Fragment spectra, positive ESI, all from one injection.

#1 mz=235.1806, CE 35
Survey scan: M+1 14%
low	58.065
high	86.096 [C5H12N+]
C14H23N2O+; most likely C14H22N2O as [M+H]+. No structure assigned. Estimated probability 0.99. Retention 7.5 min.

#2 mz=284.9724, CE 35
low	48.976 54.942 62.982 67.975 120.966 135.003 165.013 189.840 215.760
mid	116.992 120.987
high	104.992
Likely salt cluster ion: C4H9O8PNa3+. Estimated probability 0.97. Retention 7.5 min.

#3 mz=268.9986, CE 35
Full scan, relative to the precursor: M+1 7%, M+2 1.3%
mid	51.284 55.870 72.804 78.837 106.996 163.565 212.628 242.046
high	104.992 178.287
Likely salt cluster ion: C6H9O6Na4+. A better scan would help confirm this. Estimated probability 0.95. Retention 7.4 min.

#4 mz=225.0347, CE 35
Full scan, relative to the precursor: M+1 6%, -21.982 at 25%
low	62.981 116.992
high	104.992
Tentative formulas, best first: C7H14O4PS+ (score 0.10, explains 77%). Retention 7.4 min.

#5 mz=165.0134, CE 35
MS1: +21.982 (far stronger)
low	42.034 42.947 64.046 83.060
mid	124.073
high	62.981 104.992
Likely salt cluster ion: C4H7O4Na2+. Estimated probability 0.97. Retention 7.4 min.

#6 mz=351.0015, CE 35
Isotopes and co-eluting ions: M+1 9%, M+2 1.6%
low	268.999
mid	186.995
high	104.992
Likely salt cluster ion: C8H12O8Na5+. Estimated probability 0.97. Retention 7.4 min.

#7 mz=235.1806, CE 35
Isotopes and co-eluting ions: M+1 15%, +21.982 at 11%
low	58.065
high	86.096 [C5H12N+]
C14H23N2O+; most likely C14H22N2O as [M+H]+. No structure assigned. Estimated probability 0.99. Retention 7.4 min.

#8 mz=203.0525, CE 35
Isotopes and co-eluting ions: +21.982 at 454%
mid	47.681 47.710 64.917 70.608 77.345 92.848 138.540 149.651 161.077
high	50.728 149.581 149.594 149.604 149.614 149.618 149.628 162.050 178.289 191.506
Ion formula probably C6H12NaO6+. A better scan would help confirm this. Much of the strong signal is not assigned to this ion. Retention 7.4 min.

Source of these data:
Source: Homo sapiens
MS platform: Thermo Orbitrap Fusion Lumos Tribrid
Time: day 28 after CAR T infusion
Method: HILIC positive
Clinical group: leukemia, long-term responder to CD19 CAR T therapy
Treatment: CD19 CAR T cell therapy
Material: bone marrow serum
This injection: sample source: Bone marrow serum
Project: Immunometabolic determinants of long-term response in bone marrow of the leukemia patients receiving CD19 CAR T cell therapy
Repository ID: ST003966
